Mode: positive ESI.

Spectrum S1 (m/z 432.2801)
89.0590;0.291 [C4H9O2+ (*CCOCCO)] 133.0851;0.312 [C6H13O3+ (*CCOCCOCCO)]
177.1114;0.167 [C8H17O4+ (*CCOCCOCCOCCO)] 221.1377;0.060 [C10H21O5+ (*CCOCCOCCOCCOCCO)]
227.1037;0.047 415.2535;1.000 [C18H39O10+ (NH3 lost)]
416.2572;0.173 432.2800;0.342 [C18H42NO10+ (precursor)]
Result: [M+NH4]+ of C18H38O10, probably Nonaethylene glycol, OCCOCCOCCOCCOCCOCCOCCOCCOCCO. Class: Organooxygen compounds. tR 2.6 min.
Chance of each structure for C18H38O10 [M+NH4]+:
Nonaethylene glycol, OCCOCCOCCOCCOCCOCCOCCOCCOCCO 0.87
other 0.13

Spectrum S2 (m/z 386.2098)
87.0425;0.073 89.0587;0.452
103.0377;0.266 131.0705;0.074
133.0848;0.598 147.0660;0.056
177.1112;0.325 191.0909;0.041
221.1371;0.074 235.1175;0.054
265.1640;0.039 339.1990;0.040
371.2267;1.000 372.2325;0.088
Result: Reads as magnesium adduct ion (MgC13H34N2O9+). A better scan would help confirm this. tR 2.6 min.

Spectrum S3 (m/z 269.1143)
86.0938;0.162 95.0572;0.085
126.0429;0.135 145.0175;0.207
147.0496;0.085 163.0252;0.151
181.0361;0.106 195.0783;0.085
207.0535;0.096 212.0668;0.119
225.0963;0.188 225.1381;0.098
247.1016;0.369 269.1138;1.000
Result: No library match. No confident formula. tR 2.7 min.

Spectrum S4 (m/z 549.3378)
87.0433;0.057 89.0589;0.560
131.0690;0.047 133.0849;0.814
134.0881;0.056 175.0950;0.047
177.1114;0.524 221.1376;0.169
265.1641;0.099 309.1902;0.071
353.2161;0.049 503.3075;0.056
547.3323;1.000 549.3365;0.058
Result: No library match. No confident formula. Low-mass fragments fit 89.0589 C4H9O2+, 87.0433 C4H7O2+. Commonly read as 89.0589 (polyethylene glycol unit), though other structures fit. tR 2.9 min.

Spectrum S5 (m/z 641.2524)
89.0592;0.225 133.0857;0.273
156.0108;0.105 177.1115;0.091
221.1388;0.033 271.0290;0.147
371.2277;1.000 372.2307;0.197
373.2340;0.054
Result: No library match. No confident formula. Low-mass fragments fit 133.0857 C6H13O3+, 89.0592 C4H9O2+. Commonly read as 133.0857 (polyethylene glycol unit), 89.0592 (polyethylene glycol unit), though other structures fit. tR 2.5 min.

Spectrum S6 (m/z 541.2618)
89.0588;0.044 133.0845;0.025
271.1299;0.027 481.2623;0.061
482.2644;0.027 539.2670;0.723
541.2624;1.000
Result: Ion formula probably C22H46KO12+. This ion alone may not settle the call. tR 2.8 min.

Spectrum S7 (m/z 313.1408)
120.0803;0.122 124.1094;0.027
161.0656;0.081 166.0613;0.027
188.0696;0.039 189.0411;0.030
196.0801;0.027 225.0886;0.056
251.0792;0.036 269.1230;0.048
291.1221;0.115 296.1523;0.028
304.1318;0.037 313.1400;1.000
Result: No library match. No confident formula. Low-mass fragments fit 120.0803 C8H10N+. Commonly read as 120.0803 (phenylalanine immonium), though other structures fit. tR 2.9 min.

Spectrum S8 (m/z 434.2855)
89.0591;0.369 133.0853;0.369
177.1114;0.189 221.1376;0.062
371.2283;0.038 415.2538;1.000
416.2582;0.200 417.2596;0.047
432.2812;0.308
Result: Tentatively Nonaethylene glycol, OCCOCCOCCOCCOCCOCCOCCOCCOCCO (C18H38O10, [M+NH4]+). The selected precursor is its M+2 isotope peak. tR 2.7 min.

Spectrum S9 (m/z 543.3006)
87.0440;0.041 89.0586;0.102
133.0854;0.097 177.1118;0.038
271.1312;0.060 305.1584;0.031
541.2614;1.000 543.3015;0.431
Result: Ion formula probably C24H47O13+. Some main peaks are unassigned, so the spectrum may be mixed. tR 2.8 min.

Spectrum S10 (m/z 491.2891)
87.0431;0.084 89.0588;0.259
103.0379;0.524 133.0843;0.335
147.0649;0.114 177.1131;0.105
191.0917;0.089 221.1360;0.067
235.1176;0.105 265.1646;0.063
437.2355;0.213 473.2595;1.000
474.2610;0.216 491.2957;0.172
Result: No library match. No confident formula. Low-mass fragments fit 103.0379 C4H7O3+, 89.0588 C4H9O2+, 87.0431 C4H7O2+. Commonly read as 89.0588 (polyethylene glycol unit), though other structures fit. tR 2.8 min.

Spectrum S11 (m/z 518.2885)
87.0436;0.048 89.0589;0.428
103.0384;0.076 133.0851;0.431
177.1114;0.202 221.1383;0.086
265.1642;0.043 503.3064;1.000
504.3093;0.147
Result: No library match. No confident formula. Low-mass fragments fit 103.0384 C4H7O3+, 89.0589 C4H9O2+. Commonly read as 89.0589 (polyethylene glycol unit), though other structures fit. tR 2.9 min.

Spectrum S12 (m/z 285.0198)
92.0484;0.154 [C6H6N+ (*c1ccc(N)cc1)] 108.0432;0.205 [C6H6NO+ (C4H4ClN3OS lost)]
130.0135;0.078 156.0105;1.000 [C6H6NO2S+ (*S(=O)(=O)c1ccc(N)cc1)]
157.0132;0.119 285.0192;0.495 [C10H10ClN4O2S+ (precursor)]
Result: [M+H]+ of C10H9ClN4O2S, probably Sulfachloropyridazine, Nc1ccc(S(=O)(=O)Nc2ccc(Cl)nn2)cc1. Class: Benzene and substituted derivatives. tR 2.8 min.
Chance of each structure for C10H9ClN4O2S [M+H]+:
Sulfachloropyridazine, Nc1ccc(S(=O)(=O)Nc2ccc(Cl)nn2)cc1 0.89
Sulfaclozine, Nc1ccc(S(=O)(=O)Nc2cncc(Cl)n2)cc1 0.04
other 0.07

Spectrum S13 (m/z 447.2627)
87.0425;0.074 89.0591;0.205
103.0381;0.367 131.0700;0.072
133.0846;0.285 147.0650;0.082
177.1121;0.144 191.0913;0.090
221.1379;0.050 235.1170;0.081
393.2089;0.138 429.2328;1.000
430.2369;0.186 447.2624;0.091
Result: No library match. No confident formula. Low-mass fragments fit 131.0700 C6H11O3+, 103.0381 C4H7O3+, 89.0591 C4H9O2+. Commonly read as 89.0591 (polyethylene glycol unit), though other structures fit. tR 2.7 min.

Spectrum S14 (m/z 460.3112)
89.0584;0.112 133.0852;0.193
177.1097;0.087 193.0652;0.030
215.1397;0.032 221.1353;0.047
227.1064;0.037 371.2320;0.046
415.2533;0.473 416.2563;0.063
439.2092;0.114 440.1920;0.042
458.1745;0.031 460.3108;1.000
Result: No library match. No confident formula. Precursor loses C2H7N to 415.2533. Low-mass fragments fit 89.0584 C4H9O2+. Commonly read as 89.0584 (polyethylene glycol unit), though other structures fit. tR 2.6 min.

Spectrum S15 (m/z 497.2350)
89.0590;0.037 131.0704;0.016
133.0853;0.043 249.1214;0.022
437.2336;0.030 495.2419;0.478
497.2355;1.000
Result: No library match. No confident formula. Low-mass fragments fit 133.0853 C6H13O3+, 89.0590 C4H9O2+. tR 2.7 min.

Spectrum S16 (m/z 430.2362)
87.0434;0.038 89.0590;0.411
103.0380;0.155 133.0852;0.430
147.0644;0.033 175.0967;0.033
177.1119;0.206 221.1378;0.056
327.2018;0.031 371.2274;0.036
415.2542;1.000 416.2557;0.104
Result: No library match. No confident formula. Low-mass fragments fit 103.0380 C4H7O3+, 89.0590 C4H9O2+. Commonly read as 89.0590 (polyethylene glycol unit), though other structures fit. tR 2.7 min.

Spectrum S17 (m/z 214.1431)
83.0833;0.241 95.0851;0.056 [C7H11+ (C4H9NO3 lost)]
99.0276;0.041 110.0542;0.049
126.0904;1.000 [C7H12NO+ (C4H8O2 lost)] 135.1062;0.043
137.1352;0.050 151.1093;0.046
168.1344;0.043 178.1276;0.054
189.0696;0.066 196.1302;0.128
197.1097;0.044 214.1430;0.863 [C11H20NO3+ (precursor)]
Result: Composition C11H20NO3+; not identified further. A better scan would help confirm this. tR 2.8 min.

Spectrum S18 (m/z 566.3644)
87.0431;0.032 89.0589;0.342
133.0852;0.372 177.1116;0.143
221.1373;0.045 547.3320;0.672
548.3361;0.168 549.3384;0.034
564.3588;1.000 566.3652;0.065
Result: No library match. No confident formula. Low-mass fragments fit 133.0852 C6H13O3+, 89.0589 C4H9O2+. Commonly read as 133.0852 (polyethylene glycol unit), 89.0589 (polyethylene glycol unit), though other structures fit. tR 2.9 min.

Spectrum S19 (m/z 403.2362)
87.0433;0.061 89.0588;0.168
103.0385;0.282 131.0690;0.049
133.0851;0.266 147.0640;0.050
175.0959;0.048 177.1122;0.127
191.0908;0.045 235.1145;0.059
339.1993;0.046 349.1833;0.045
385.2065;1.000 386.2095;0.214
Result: Reads as magnesium adduct ion (MgC14H36N4O6Na+). tR 2.6 min.

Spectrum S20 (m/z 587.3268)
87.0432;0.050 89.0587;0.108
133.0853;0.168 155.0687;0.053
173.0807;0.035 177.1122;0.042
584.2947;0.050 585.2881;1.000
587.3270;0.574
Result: Ion formula probably C26H51O14+. A better scan would help confirm this. tR 2.9 min.

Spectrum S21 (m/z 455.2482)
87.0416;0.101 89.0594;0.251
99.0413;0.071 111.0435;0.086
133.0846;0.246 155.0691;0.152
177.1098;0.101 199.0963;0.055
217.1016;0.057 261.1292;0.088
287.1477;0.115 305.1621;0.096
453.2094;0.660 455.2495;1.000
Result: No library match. No confident formula. Low-mass fragments fit 111.0435 C6H7O2+, 89.0594 C4H9O2+. Commonly read as 89.0594 (polyethylene glycol unit), though other structures fit. tR 2.6 min.

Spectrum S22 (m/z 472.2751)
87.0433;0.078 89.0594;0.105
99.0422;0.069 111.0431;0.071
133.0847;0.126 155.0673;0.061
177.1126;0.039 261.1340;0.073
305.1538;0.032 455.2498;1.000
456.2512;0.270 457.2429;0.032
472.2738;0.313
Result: Ion formula probably C20H42NO11+. This ion alone may not settle the call. tR 2.6 min.

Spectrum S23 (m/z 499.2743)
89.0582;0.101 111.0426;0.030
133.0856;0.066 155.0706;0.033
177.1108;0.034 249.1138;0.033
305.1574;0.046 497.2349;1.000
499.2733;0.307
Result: Ion formula probably C22H43O12+. Some main peaks are unassigned, so the spectrum may be mixed. tR 2.7 min.

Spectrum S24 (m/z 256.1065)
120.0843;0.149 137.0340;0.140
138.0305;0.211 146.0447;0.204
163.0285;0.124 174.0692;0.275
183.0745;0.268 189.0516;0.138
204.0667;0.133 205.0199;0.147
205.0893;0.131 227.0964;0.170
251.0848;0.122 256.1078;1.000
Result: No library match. No confident formula. tR 2.8 min.

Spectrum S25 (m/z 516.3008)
83.0485;0.049 [C5H7O+] 87.0432;0.107 [C4H7O2+]
89.0585;0.069 [C4H9O2+] 111.0436;0.057 [C6H7O2+]
133.0868;0.136 155.0700;0.080 [C8H11O3+]
187.1074;0.079 229.1526;0.070
305.1597;0.160 349.1322;0.047 [C11H25O12+ (C11H21N lost)]
447.1340;0.046 499.2747;1.000 [C22H43O12+ (NH3 lost)]
500.2775;0.196 516.3016;0.564 [C22H46NO12+ (precursor)]
Result: Likely formula C22H42O12 ([M+NH4]+, ion C22H46NO12+). tR 2.7 min.
Chance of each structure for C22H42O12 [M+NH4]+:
OCCOCCOCCOCCOC1COC2C(OCCOCCOCCOCCO)COC12 0.46
O=C(CCCCC(=O)OCCOCCOCCOCCO)OCCOCCOCCOCCO 0.07
other 0.47

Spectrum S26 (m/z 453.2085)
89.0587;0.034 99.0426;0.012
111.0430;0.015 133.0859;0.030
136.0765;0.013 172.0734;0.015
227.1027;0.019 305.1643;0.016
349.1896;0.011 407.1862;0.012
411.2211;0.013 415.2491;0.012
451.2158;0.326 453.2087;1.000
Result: Composition C18H38KO10+; not identified further. This ion alone may not settle the call. tR 2.6 min.

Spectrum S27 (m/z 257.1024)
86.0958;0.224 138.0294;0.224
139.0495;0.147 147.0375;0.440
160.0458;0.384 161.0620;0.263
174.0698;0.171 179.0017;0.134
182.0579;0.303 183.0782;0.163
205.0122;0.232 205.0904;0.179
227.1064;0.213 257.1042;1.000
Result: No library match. No confident formula. Low-mass fragments fit 86.0958 C5H12N+. Commonly read as 86.0958 (leucine or isoleucine immonium), though other structures fit. tR 2.8 min.

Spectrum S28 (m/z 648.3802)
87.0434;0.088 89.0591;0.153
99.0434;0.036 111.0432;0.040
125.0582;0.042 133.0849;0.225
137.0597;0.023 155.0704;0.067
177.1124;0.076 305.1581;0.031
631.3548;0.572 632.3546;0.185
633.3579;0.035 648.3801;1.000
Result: Likely formula C28H54O15 ([M+NH4]+, ion C28H58NO15+). tR 3.0 min.

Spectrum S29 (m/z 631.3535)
87.0433;0.078 [C4H7O2+] 89.0587;0.235 [C4H9O2+]
99.0426;0.047 [C5H7O2+] 111.0431;0.038 [C6H7O2+]
133.0852;0.261 [C6H13O3+] 155.0704;0.082 [C8H11O3+]
177.1121;0.117 [C8H17O4+] 217.1049;0.029 [C10H17O5+]
221.1379;0.030 [C10H21O5+] 305.1581;0.064 [C14H25O7+]
349.1844;0.050 [C16H29O8+] 393.2138;0.044
587.3253;0.031 [C26H51O14+ (C2H4O lost)] 631.3537;1.000 [C28H55O15+ (precursor)]
Result: Likely formula C28H54O15 ([M+H]+, ion C28H55O15+). tR 3.0 min.
Chance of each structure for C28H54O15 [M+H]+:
OCCOCCOCCOCCOCCOCCOC1COC2C(OCCOCCOCCOCCOCCO)COC12 (in silico) 0.05
O=C(O)CCCCC(=O)OCCOCCOCCOCCOCCOCCOCCOCCOCCOCCOCCO 0.04
O=C(CCCCC(=O)OCCOCCOCCOCCOCCOCCO)OCCOCCOCCOCCOCCO (in silico) 0.03
other 0.88

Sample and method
Organism: Homo sapiens
Mass spectrometer: maXis impact HD
Preparation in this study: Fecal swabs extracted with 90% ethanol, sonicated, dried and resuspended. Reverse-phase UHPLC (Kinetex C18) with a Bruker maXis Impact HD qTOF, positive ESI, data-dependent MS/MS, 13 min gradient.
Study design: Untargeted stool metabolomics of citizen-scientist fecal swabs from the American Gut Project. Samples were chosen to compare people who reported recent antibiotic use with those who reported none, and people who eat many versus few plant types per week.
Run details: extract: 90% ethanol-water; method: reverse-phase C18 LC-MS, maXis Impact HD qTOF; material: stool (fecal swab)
Dataset: American Gut Phase 1 - Metabolomics
Accession: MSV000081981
